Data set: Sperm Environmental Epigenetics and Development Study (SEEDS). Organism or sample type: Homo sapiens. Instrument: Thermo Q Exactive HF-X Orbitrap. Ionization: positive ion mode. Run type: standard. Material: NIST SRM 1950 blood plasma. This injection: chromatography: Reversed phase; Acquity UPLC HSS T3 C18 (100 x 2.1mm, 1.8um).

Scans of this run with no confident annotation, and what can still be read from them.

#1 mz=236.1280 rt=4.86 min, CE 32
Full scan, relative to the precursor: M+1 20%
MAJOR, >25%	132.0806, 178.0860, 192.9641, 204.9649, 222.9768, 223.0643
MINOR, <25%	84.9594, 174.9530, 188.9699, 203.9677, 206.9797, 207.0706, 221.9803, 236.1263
Tentatively CC(=O)CC(C)NC(C(=O)O)c1ccccc1 (C13H17NO3, [M+H]+). Some main peaks are unassigned, so the spectrum may be mixed.

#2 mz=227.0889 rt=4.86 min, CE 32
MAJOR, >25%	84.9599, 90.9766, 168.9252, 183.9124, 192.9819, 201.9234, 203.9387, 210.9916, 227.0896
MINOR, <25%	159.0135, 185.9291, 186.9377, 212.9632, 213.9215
Reads as inorganic or metal-containing ion. The spectrum may be mixed.

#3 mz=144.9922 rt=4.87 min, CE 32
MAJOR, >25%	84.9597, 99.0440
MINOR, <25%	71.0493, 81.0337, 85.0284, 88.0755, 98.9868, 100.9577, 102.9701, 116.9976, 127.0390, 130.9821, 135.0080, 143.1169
Reads as inorganic or metal-containing ion. A better scan would help confirm this. The spectrum may be mixed.

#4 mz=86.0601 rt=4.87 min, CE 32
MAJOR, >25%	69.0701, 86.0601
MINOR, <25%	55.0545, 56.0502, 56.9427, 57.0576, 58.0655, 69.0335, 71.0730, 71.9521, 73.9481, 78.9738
Likely formula C4H7NO ([M+H]+, ion C4H8NO+). The spectrum may be mixed.

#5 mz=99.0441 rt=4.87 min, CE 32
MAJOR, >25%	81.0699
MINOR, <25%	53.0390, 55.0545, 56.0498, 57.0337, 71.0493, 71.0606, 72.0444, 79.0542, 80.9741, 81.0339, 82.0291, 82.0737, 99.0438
Likely formula C5H6O2 ([M+H]+, ion C5H7O2+). The spectrum may be mixed.

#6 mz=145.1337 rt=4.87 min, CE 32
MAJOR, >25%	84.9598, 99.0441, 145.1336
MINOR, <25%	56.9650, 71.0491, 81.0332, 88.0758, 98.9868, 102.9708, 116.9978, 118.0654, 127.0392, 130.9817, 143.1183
Tentative composition C7H17N2O+. Some main peaks are unassigned, so the spectrum may be mixed. The spectrum may be mixed.

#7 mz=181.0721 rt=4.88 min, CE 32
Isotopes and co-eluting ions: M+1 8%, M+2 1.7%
MAJOR, >25%	181.0721 [C7H9N4O2+ precursor]
MINOR, <25%	84.9597, 124.0507 [C5H6N3O+ (loss of C2H3NO)], 142.0613 [C5H8N3O2+ (loss of C2HN)]
Likely Theophylline, Cn1c(=O)c2[nH]cnc2n(C)c1=O (C7H8N4O2, [M+H]+).
Candidates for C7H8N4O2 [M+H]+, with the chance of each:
  0.78 Theophylline, Cn1c(=O)c2[nH]cnc2n(C)c1=O
  0.04 Paraxanthine, Cn1c(O)nc2ncn(C)c2c1=O
  0.18 other

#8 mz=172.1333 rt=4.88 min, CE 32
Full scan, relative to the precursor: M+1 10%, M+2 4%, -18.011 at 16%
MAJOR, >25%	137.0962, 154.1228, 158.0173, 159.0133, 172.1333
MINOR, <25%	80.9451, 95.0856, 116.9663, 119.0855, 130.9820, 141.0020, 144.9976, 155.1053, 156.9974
The ion is C9H18NO2+.

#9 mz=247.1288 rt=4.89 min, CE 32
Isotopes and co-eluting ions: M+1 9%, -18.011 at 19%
MAJOR, >25%	86.0968 [C5H12N+], 132.1022 [C6H14NO2+], 201.1243 [C9H17N2O3+ (loss of CH2O2)], 247.1294 [C10H19N2O5+ precursor]
MINOR, <25%	70.0286 [C3H4NO+], 74.0237 [C2H4NO2+], 84.9599, 158.9280, 184.9125, 188.0709, 201.0073, 204.9332, 232.9268, 232.9731
Likely formula C10H18N2O5 ([M+H]+, ion C10H19N2O5+). A better scan would help confirm this.
Candidates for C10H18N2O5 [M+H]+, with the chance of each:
  0.10 Asp-Ile, CCC(C)C(NC(=O)C(N)CC(=O)O)C(=O)O
  0.09 beta-Aspartylleucine, CC(C)CC(NC(=O)CC(N)C(=O)O)C(=O)O
  0.81 other

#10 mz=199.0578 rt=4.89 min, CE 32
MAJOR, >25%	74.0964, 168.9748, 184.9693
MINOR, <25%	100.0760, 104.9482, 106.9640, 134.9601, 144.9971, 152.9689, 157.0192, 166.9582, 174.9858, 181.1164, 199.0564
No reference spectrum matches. No confident formula. The spectrum may be mixed.

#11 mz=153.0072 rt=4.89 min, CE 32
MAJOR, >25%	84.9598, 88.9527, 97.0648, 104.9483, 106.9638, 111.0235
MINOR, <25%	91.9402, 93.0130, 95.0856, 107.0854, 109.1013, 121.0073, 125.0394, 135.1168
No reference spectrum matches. No confident formula. The spectrum may be mixed.

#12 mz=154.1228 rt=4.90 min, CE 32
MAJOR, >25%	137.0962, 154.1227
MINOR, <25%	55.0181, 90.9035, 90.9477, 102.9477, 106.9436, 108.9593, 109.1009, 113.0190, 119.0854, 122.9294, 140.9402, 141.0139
The ion is C9H16NO+. The spectrum may be mixed.

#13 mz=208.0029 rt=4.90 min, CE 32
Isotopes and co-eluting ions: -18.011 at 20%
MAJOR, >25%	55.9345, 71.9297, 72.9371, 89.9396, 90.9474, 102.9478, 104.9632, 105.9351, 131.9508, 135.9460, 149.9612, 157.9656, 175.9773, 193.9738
Reads as inorganic or metal-containing ion.

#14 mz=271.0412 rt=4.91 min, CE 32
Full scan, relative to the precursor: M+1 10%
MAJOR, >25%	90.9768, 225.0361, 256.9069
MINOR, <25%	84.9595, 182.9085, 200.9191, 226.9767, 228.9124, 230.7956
Reads as inorganic or metal-containing ion.

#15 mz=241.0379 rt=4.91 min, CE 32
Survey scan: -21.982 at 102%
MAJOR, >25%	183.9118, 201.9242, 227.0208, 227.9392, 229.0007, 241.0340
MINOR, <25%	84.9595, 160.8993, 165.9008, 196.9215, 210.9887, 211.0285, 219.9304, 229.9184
Reads as metal adduct ion.

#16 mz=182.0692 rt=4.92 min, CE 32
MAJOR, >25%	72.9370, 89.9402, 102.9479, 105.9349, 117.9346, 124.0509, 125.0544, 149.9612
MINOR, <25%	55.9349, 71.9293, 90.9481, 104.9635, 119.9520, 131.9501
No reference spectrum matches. No confident formula. Fragments with one fitting formula: 124.0509 C5H6N3O+. The spectrum may be mixed.

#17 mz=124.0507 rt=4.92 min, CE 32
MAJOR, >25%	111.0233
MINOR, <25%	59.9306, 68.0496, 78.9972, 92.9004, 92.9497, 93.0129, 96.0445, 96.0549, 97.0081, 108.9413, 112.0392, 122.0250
The ion is C5H6N3O+. Possibly formed in the source. The spectrum may be mixed.

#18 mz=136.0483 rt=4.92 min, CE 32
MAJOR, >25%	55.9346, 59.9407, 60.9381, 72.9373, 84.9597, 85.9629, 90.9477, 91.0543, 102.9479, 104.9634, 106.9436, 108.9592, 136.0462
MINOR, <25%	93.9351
The ion is C4H7N3NaO+. This ion alone may not settle the call. The spectrum may be mixed.

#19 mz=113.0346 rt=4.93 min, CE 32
MAJOR, >25%	113.0352 [C4H5N2O2+ precursor]
MINOR, <25%	57.0340 [C3H5O+ (loss of CN2O)], 67.0545, 68.0499, 69.0450 [C3H5N2+ (loss of CO2)], 70.0289 [C3H4NO+ (loss of HNCO)], 70.0653, 82.0290, 85.0649, 95.0246 [C4H3N2O+ (loss of H2O)], 95.0493, 96.0079 [C4H2NO2+ (loss of NH3)], 96.0445, 99.0036
Tentatively Uracil, O=c1cc[nH]c(=O)[nH]1 (C4H4N2O2, [M+H]+). The spectrum may be mixed.
Candidates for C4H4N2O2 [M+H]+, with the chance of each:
  0.66 Uracil, O=c1cc[nH]c(=O)[nH]1
  0.34 other

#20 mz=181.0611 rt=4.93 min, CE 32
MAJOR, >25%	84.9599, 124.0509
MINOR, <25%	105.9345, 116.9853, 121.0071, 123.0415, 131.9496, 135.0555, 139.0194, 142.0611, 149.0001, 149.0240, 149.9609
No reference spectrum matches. No confident formula. Fragments with one fitting formula: 124.0509 C5H6N3O+. The spectrum may be mixed.

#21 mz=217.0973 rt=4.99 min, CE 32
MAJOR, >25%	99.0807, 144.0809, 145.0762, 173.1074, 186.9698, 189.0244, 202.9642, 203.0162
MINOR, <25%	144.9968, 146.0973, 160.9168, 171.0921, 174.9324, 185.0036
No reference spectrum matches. No confident formula. Losses from the precursor: CO2 to 173.1074. Fragments with one fitting formula: 173.1074 C11H13N2+, 171.0921 C11H11N2+, 145.0762 C9H9N2+, 144.0809 C10H10N+, 99.0807 C6H11O+. The spectrum may be mixed.

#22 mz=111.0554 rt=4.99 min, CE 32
MAJOR, >25%	111.0560 [C5H7N2O+ precursor]
MINOR, <25%	55.0544 [C4H7+ (loss of CN2O)], 68.0497 [C4H6N+ (loss of HNCO)], 69.0701, 78.9957, 82.0530, 83.0491, 83.0602 [C4H7N2+ (loss of CO)], 93.0118, 93.0327, 93.0448 [C5H5N2+ (loss of H2O)], 93.0697, 94.0286 [C5H4NO+ (loss of NH3)], 97.0072
Likely formula C5H6N2O ([M+H]+, ion C5H7N2O+). The spectrum may be mixed.
Candidates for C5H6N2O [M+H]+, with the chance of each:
  0.44 Imidazole-4-acetaldehyde, O=CCc1c[nH]cn1
  0.56 other

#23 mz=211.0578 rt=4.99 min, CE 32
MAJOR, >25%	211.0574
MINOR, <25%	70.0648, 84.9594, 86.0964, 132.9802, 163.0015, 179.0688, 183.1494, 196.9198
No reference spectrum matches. No confident formula. The spectrum may be mixed.

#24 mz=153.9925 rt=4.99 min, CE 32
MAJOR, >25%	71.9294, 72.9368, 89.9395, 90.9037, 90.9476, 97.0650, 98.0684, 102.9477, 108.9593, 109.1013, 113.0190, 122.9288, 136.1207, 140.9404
Reads as inorganic or metal-containing ion. The spectrum may be mixed.

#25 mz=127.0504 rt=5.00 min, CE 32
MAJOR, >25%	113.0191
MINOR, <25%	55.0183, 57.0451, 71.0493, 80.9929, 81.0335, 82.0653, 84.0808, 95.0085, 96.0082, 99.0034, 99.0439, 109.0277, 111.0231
Tentative composition C5H7N2O2+. This spectrum alone may not be enough to confirm it. Some main peaks are unassigned, so the spectrum may be mixed. The spectrum may be mixed.

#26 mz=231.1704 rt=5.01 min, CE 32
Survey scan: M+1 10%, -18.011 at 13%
MAJOR, >25%	72.0809 [C4H10N+]
MINOR, <25%	55.0548 [C4H7+], 84.9595, 86.0966, 132.1020 [C6H14NO2+ (loss of C5H9NO)], 136.9046, 174.9010, 183.9122, 192.9117, 198.9866, 201.9243, 217.0314, 217.9541, 231.1713 [C11H23N2O3+ precursor]
Likely formula C11H22N2O3 ([M+H]+, ion C11H23N2O3+). Class: Carboxylic acids and derivatives. A better scan would help confirm this.

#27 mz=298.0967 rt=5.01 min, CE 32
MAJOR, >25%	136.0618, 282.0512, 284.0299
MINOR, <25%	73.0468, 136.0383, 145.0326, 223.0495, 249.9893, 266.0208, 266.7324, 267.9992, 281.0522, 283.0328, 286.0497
Likely 5'-methylthioadenosine, CSCC1OC(n2cnc3c(N)ncnc32)C(O)C1O (C11H15N5O3S, [M+H]+). The spectrum may be mixed.

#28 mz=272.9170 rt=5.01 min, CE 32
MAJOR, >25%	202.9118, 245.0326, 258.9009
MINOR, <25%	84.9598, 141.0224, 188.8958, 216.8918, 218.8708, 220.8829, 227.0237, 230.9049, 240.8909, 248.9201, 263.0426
Reads as inorganic or metal-containing ion. The spectrum may be mixed.

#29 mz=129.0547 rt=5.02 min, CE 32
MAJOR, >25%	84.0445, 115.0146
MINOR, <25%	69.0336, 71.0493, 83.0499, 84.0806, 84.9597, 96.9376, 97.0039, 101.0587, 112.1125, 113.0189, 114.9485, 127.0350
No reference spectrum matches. No confident formula. Fragments with one fitting formula: 84.0445 C4H6NO+. Commonly read as 84.0445 (glutamate or glutamine fragment), though other structures fit. The spectrum may be mixed.
